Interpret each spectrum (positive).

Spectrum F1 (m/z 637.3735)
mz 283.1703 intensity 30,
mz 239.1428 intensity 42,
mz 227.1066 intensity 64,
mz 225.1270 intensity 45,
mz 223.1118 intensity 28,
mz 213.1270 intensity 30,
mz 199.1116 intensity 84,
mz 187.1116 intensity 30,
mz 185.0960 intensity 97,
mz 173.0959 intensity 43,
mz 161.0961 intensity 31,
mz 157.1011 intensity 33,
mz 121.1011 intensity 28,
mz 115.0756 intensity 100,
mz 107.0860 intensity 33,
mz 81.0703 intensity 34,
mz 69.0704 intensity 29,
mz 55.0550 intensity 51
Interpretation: Small ions: 157.1011 C12H13+, 115.0756 C6H11O2+, 107.0860 C8H11+, 81.0703 C6H9+, 69.0704 C5H9+, 55.0550 C4H7+. Retention time: 6.5 min.

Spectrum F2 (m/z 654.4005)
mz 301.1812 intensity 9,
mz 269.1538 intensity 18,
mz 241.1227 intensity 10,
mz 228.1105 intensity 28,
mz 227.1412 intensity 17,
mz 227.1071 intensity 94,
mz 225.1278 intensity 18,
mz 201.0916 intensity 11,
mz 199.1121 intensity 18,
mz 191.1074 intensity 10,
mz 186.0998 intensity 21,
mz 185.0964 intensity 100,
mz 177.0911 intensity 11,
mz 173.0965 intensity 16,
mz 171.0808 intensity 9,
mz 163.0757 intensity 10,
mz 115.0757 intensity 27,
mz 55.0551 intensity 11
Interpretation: Small ions: 115.0757 C6H11O2+, 55.0551 C4H7+. Retention time: 6.6 min.

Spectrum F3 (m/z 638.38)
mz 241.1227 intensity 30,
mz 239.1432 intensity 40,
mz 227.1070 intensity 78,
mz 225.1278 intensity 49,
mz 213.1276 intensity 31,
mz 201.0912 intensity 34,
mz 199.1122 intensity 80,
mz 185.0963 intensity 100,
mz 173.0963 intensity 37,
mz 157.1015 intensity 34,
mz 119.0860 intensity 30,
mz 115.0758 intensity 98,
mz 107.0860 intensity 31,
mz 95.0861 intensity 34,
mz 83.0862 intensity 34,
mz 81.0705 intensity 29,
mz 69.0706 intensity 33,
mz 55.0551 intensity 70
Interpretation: Small ions: 157.1015 C12H13+, 119.0860 C9H11+, 115.0758 C6H11O2+, 107.0860 C8H11+, 95.0861 C7H11+, 83.0862 C6H11+, 81.0705 C6H9+, 69.0706 C5H9+, 55.0551 C4H7+. Retention time: 6.6 min.

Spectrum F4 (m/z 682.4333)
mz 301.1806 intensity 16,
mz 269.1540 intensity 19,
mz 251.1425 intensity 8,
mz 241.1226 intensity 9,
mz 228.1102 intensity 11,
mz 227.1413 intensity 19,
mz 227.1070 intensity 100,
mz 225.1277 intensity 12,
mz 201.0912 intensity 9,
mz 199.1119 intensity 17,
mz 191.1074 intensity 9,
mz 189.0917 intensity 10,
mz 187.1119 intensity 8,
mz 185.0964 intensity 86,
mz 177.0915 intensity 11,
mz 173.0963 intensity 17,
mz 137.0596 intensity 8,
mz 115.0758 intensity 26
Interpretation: Small ions: 115.0758 C6H11O2+. Retention time: 6.6 min.

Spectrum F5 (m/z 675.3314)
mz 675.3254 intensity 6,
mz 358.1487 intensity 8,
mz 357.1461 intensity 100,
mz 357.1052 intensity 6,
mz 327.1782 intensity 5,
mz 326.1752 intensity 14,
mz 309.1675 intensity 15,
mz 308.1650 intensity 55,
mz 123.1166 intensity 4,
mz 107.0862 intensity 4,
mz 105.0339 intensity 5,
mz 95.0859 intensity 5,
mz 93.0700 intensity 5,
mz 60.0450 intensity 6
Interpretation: Small ions: 95.0859 C7H11+, 93.0700 C7H9+, 60.0450 C2H6NO+. Retention time: 6.6 min.

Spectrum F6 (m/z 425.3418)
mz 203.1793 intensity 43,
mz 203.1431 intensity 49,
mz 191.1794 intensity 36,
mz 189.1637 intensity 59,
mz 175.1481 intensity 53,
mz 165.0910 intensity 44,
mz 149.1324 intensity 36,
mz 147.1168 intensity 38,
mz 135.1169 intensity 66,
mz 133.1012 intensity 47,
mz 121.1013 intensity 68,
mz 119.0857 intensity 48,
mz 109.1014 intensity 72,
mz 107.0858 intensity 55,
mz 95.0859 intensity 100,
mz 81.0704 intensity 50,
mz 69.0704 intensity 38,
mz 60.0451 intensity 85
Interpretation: Small ions: 149.1324 C11H17+, 147.1168 C11H15+, 135.1169 C10H15+, 133.1012 C10H13+, 119.0857 C9H11+, 109.1014 C8H13+, 107.0858 C8H11+, 95.0859 C7H11+, 81.0704 C6H9+, 69.0704 C5H9+, 60.0451 C2H6NO+. Retention time: 6.6 min.

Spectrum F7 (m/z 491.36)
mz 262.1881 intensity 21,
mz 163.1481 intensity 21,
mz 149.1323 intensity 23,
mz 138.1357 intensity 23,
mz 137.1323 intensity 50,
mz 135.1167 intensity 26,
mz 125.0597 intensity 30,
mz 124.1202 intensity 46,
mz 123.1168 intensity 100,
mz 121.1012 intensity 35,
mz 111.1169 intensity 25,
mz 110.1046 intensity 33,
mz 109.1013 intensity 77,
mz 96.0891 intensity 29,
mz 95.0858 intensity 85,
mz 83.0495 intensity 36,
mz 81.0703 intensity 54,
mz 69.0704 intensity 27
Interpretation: Small ions: 163.1481 C12H19+, 149.1323 C11H17+, 137.1323 C10H17+, 135.1167 C10H15+, 123.1168 C9H15+, 111.1169 C8H15+, 109.1013 C8H13+, 95.0858 C7H11+, 83.0495 C5H7O+, 81.0703 C6H9+, 69.0704 C5H9+. Retention time: 6.6 min.

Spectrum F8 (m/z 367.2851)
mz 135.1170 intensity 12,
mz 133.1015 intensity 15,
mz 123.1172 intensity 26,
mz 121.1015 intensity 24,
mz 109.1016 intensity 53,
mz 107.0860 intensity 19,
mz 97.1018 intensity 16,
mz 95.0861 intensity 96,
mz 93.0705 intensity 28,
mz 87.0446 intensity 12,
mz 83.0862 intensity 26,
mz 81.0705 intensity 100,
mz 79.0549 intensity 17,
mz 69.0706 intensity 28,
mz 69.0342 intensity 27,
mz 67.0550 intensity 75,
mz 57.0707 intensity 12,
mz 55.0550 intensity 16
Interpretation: Small ions: 135.1170 C10H15+, 133.1015 C10H13+, 123.1172 C9H15+, 109.1016 C8H13+, 107.0860 C8H11+, 97.1018 C7H13+, 95.0861 C7H11+, 93.0705 C7H9+, 87.0446 C4H7O2+, 83.0862 C6H11+, 81.0705 C6H9+, 79.0549 C6H7+, 69.0706 C5H9+, 69.0342 C4H5O+, 67.0550 C5H7+, 57.0707 C4H9+, 55.0550 C4H7+. Retention time: 6.7 min.

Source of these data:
Source: Euphorbiaceae
Acquired on: Q-Exactive Plus
Preparation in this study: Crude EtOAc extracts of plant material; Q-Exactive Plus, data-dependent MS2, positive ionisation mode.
Method: Q-Exactive Plus, ddMS2, positive mode
Extract: ethyl acetate
Setting: New Caledonia
Material: plant crude extract
Study: New Caledonian Euphorbiaceae part1
Accession: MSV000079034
